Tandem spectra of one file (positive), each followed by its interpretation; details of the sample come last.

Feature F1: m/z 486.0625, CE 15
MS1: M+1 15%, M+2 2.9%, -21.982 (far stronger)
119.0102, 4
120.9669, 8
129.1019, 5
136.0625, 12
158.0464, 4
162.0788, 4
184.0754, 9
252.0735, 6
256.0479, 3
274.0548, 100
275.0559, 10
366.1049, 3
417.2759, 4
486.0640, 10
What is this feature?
Likely N(6)-(1,2-dicarboxyethyl)-AMP, O=C(O)CC(Nc1ncnc2c1ncn2C1OC(COP(=O)(O)O)C(O)C1O)C(=O)O (C14H18N5O11P, [M+Na]+). Likely class: Purine nucleotides. Confidence 0.77. It comes off at 733 s.
Chance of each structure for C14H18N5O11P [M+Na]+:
- 0.77 N(6)-(1,2-dicarboxyethyl)-AMP, O=C(O)CC(Nc1ncnc2c1ncn2C1OC(COP(=O)(O)O)C(O)C1O)C(=O)O
- 0.23 not listed
Peaks:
- 486.0640: C14H18N5NaO11P+ (precursor)
- 136.0625: C5H6N5+ protonated adenine
- 129.1019: C6H13N2O+
- 119.0102: C5H4NaO2+

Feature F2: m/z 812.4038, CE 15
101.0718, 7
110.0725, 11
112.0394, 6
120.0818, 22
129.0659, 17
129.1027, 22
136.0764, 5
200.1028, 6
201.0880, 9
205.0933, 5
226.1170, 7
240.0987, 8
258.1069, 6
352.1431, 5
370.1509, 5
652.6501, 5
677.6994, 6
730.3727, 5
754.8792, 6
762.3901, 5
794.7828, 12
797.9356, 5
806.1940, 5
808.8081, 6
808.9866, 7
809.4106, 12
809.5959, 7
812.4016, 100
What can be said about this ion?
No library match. No confident formula. Fragments with one fitting formula: 136.0764 C8H10NO+, 129.1027 C6H13N2O+, 129.0659 C5H9N2O2+, 120.0818 C8H10N+, 112.0394 C5H6NO2+, 101.0718 C4H9N2O+. Often a marker: 136.0764 (tyrosine immonium), 120.0818 (phenylalanine immonium); isomers are possible. The spectrum may be mixed. It comes off at 733 s.

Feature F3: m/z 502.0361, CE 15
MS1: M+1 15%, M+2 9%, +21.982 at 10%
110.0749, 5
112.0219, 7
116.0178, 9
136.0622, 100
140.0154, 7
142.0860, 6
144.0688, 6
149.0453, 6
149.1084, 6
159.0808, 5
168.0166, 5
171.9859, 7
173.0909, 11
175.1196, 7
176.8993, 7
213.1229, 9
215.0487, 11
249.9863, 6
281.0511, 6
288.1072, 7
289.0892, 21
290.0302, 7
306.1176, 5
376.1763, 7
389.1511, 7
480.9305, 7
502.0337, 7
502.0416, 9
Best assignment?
Tentative composition C14H18KN5O11P+. This ion alone may not settle the call. Confidence 0.58. It comes off at 734 s.
Peaks:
- 502.0416: C14H18KN5O11P+ (precursor)
- 502.0337: C14H18KN5O11P+ (precursor)
- 175.1196: C6H15N4O2+
- 149.1084: C9H13N2+
- 136.0622: C5H6N5+

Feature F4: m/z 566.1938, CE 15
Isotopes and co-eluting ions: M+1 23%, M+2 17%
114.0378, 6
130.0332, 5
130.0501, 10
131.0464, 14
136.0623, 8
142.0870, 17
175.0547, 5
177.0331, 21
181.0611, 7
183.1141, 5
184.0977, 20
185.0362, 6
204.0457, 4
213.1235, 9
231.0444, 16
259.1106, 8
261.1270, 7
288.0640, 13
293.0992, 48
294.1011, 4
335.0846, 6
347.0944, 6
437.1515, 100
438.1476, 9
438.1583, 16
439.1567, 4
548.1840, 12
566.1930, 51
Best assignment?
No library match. No confident formula. Losses from the precursor: H2O to 548.1840, C5H7NO3 to 437.1515. Fragments with one fitting formula: 142.0870 C7H12NO2+, 136.0623 C5H6N5+, 130.0501 C5H8NO3+. It comes off at 736 s.

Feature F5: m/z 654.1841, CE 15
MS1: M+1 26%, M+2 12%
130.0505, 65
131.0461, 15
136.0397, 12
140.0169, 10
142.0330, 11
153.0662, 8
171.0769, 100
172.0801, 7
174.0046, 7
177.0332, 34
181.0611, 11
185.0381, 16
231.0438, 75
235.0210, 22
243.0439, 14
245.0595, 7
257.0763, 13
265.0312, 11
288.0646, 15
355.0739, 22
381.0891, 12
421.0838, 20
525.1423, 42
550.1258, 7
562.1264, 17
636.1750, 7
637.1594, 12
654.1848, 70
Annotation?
Tentative composition C22H36N7O12S2+. Confidence 0.50. It comes off at 740 s.
Peaks:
- 654.1848: C22H36N7O12S2+ (precursor)
- 637.1594: C22H33N6O12S2+ loss of NH3
- 636.1750: C22H34N7O11S2+ loss of H2O
- 550.1258: C14H28N7O12S2+
- 185.0381: C7H9N2O2S+
- 181.0611: C8H9N2O3+
- 171.0769: C7H11N2O3+
- 153.0662: C7H9N2O2+
- 142.0330: C6H8NOS+
- 140.0169: C6H6NOS+
- 136.0397: C7H6NO2+
- 131.0461: C4H7N2O3+
- 130.0505: C5H8NO3+

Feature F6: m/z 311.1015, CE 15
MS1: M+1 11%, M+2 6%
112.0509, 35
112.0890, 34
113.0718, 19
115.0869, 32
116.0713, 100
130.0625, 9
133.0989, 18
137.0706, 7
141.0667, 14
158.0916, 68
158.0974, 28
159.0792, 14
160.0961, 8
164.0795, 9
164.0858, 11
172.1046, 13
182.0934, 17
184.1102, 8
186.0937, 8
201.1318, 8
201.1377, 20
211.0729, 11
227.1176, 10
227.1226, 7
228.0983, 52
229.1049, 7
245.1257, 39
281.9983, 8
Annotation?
Ion C9H19N4O6S+, likely [M+H]+ of C9H18N4O6S; structure open. Likely class: Carboxylic acids and derivatives. Confidence 0.74. It comes off at 741 s.
Peaks:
- 245.1257: C9H17N4O4+ loss of H2O2S
- 228.0983: C9H14N3O4+ loss of H5NO2S
- 227.1176: C6H19N4O3S+ loss of C3O3
- 211.0729: C9H11N2O4+
- 182.0934: C8H12N3O2+
- 164.0858: C5H14N3OS+
- 159.0792: C9H9N3+•
- 141.0667: C6H9N2O2+
- 137.0706: C7H9N2O+
- 116.0713: C5H10NO2+
- 115.0869: C5H11N2O+
- 113.0718: C5H9N2O+
- 112.0509: C4H6N3O+

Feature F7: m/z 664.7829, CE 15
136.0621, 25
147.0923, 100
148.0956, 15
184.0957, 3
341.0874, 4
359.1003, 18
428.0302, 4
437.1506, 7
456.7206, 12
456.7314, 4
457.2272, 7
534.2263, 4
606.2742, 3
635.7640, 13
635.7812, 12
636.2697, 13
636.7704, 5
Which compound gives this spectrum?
Likely multiply charged ion. This ion alone may not settle the call. Confidence 0.90. The spectrum may be mixed. It comes off at 743 s.

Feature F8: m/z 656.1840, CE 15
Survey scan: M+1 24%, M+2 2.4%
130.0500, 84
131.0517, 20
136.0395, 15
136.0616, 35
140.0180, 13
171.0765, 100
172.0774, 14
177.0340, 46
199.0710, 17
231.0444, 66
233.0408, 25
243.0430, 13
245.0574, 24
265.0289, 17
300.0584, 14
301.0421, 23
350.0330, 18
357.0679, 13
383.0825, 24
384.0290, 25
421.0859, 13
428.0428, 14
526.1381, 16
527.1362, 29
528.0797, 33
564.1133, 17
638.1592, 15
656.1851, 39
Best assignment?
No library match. No confident formula. Fragments with one fitting formula: 171.0765 C7H11N2O3+, 130.0500 C5H8NO3+. It comes off at 746 s.

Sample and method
Instrument: Waters SYNAPT G2-S
